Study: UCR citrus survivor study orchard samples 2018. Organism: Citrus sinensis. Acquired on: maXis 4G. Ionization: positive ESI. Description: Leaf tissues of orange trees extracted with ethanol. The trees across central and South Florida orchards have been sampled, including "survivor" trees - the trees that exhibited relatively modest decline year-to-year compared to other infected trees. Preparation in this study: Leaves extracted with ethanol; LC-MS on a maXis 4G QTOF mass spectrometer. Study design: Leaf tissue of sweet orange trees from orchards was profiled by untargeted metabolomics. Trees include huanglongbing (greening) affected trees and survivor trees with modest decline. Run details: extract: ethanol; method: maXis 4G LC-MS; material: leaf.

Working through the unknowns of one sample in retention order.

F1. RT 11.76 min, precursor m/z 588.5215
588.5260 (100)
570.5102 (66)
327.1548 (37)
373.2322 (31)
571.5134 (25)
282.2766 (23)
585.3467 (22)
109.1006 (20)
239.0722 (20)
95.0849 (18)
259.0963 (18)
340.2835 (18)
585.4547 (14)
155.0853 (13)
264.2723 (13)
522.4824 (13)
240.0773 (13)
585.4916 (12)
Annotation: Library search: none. No confident formula. Neutral losses: H2O to 570.5102. Fragments with one fitting formula: 109.1006 C8H13+, 95.0849 C7H11+.

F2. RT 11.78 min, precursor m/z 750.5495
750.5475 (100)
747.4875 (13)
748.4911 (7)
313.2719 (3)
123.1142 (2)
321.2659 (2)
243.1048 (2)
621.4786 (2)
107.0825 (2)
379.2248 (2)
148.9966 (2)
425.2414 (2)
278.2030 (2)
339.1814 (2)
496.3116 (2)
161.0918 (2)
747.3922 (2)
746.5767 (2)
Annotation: Tentative composition C41H77NNaO9+. This ion alone may not settle the call.

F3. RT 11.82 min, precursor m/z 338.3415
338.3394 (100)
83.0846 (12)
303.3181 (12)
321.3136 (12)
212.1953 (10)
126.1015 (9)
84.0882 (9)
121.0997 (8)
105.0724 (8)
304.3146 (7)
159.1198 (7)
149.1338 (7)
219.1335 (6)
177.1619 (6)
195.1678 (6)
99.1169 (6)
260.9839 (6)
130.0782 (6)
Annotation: Tentative composition C22H44NO+.

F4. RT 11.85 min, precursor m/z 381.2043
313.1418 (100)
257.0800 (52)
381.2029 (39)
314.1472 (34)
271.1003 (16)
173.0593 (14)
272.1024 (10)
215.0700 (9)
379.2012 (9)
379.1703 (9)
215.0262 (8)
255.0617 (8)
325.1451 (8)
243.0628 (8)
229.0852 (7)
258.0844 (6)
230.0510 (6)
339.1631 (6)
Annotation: Tentative composition C22H30NaO4+. This scan alone may not settle the call.

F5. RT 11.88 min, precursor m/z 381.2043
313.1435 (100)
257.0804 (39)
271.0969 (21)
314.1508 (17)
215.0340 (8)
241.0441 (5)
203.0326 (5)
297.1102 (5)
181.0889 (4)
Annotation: Tentative composition C22H30NaO4+. This scan alone may not settle the call.

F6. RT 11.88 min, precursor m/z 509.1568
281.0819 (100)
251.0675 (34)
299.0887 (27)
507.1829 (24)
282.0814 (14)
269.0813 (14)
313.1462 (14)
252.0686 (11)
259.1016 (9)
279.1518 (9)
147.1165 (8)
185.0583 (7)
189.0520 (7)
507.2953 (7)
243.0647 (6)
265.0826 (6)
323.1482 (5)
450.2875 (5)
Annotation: Likely metal adduct ion.

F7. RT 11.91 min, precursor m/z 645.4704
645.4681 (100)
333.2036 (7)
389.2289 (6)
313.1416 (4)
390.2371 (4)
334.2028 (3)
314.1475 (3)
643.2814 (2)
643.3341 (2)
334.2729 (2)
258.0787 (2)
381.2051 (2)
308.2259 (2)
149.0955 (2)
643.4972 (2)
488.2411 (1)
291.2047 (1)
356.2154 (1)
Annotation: Tentative composition C37H66NaO7+. This scan alone may not settle the call.

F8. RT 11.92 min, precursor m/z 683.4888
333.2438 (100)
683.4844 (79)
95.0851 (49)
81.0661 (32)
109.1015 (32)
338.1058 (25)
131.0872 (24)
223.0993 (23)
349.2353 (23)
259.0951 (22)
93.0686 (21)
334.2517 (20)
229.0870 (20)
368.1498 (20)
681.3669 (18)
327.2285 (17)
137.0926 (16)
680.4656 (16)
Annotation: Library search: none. No confident formula. Fragments with one fitting formula: 95.0851 C7H11+.

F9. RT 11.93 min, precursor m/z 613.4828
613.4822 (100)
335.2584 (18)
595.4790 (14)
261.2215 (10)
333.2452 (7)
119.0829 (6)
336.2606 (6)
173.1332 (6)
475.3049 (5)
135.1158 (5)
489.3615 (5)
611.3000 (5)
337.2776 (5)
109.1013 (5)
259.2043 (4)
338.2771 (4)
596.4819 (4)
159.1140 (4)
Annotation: Tentative composition C39H65O5+.

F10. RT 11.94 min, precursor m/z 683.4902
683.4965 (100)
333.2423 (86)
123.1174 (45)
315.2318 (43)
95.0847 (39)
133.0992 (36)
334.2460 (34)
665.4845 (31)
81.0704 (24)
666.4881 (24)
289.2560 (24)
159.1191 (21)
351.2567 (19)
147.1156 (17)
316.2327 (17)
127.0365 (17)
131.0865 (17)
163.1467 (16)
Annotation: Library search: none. No confident formula. Fragments with one fitting formula: 163.1467 C12H19+, 147.1156 C11H15+, 95.0847 C7H11+.

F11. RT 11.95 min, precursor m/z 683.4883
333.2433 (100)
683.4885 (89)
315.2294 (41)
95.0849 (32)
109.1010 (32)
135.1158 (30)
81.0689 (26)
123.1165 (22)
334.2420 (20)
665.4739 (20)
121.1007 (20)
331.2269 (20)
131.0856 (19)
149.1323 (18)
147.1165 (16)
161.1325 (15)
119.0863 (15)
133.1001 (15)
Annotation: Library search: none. No confident formula. Fragments with one fitting formula: 147.1165 C11H15+, 135.1158 C10H15+, 133.1001 C10H13+, 123.1165 C9H15+, 121.1007 C9H13+, 109.1010 C8H13+, 95.0849 C7H11+, 81.0689 C6H9+.

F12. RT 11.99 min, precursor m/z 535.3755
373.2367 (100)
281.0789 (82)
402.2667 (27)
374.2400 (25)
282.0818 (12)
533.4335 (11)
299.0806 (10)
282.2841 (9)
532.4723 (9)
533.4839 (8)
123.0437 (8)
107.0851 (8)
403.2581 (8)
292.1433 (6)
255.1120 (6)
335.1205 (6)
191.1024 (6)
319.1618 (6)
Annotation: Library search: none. No confident formula. Fragments with one fitting formula: 123.0437 C7H7O2+, 107.0851 C8H11+.

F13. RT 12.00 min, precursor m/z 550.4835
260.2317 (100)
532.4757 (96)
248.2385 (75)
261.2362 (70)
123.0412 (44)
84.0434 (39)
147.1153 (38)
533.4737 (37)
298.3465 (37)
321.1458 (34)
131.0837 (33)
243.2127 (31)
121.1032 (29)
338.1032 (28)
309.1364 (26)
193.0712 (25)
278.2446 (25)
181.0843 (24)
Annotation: Tentative composition C34H64NO4+. This scan alone may not settle the call.

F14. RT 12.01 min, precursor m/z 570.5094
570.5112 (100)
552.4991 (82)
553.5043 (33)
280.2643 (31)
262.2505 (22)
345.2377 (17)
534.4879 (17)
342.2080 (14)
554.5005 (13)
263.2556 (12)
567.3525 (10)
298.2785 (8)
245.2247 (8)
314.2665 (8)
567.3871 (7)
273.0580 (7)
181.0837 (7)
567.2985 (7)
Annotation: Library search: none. No confident formula. Neutral losses: 2 H2O to 534.4879.

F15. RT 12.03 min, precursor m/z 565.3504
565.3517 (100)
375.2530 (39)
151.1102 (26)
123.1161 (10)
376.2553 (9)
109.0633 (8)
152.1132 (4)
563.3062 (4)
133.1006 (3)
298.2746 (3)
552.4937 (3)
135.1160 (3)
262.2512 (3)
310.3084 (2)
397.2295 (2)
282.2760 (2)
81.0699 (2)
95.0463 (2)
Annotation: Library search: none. No confident formula. Fragments with one fitting formula: 135.1160 C10H15+, 133.1006 C10H13+, 123.1161 C9H15+.

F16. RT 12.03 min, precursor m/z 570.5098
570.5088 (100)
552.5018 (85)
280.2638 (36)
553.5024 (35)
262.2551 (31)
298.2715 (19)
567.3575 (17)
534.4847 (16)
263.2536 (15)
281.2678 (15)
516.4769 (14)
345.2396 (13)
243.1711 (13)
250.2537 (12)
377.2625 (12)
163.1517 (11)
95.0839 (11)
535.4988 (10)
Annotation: Composition C34H68NO5+; not identified further. This scan alone may not settle the call.

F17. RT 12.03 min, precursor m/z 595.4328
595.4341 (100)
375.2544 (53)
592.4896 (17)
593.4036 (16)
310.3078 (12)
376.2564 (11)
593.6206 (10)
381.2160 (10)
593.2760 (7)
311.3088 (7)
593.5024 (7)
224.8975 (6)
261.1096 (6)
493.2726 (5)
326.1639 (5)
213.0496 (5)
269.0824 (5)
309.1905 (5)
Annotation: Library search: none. No confident formula.

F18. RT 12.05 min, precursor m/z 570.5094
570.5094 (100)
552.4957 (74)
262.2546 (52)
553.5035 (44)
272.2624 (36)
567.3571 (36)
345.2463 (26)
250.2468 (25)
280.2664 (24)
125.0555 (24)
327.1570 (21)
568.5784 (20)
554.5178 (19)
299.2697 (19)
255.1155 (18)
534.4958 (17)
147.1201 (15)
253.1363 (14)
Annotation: Composition C34H68NO5+; not identified further. This scan alone may not settle the call. Some main peaks are unassigned, so the spectrum may be mixed.

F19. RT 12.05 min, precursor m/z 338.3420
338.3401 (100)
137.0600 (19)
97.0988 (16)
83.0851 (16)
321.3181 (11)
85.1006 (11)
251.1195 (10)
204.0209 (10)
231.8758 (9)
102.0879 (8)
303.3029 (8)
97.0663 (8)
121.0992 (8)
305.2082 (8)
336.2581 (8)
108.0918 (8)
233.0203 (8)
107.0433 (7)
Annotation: Tentative composition C22H44NO+. This scan alone may not settle the call.

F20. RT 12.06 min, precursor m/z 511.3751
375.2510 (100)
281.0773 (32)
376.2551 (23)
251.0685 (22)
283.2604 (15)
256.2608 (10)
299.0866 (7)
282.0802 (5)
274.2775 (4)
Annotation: Tentative composition C31H52NaO4+.

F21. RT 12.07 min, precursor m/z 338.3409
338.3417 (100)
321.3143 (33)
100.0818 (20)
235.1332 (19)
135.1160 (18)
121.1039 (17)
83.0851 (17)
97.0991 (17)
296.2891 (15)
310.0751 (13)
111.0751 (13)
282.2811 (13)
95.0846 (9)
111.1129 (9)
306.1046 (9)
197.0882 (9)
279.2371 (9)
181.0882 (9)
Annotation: Composition C22H44NO+; not identified further.

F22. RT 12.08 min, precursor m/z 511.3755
375.2506 (100) C23H35O4+
376.2541 (27)
281.0782 (10)
251.0686 (8)
256.2608 (5)
Annotation: Tentative composition C31H52NaO4+.

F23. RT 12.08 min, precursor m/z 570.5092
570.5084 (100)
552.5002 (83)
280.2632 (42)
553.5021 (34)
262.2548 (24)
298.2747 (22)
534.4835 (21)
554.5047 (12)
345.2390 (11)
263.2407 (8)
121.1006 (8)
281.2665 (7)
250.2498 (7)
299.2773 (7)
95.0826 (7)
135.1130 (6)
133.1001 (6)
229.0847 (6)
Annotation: Composition C34H68NO5+; not identified further. This scan alone may not settle the call.

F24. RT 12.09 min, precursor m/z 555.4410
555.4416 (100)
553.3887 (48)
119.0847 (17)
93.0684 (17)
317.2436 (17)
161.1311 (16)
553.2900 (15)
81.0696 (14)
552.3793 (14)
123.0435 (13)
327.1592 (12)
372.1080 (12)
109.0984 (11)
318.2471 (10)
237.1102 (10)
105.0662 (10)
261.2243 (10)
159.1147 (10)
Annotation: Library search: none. No confident formula. Fragments with one fitting formula: 161.1311 C12H17+, 123.0435 C7H7O2+, 119.0847 C9H11+, 81.0696 C6H9+.

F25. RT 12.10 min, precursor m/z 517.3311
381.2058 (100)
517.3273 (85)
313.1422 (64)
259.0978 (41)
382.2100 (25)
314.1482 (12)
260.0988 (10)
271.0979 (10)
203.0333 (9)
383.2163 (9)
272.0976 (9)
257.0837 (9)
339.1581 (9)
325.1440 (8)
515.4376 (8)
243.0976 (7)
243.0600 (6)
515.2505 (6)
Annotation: Tentative composition C34H45O4+. This scan alone may not settle the call.
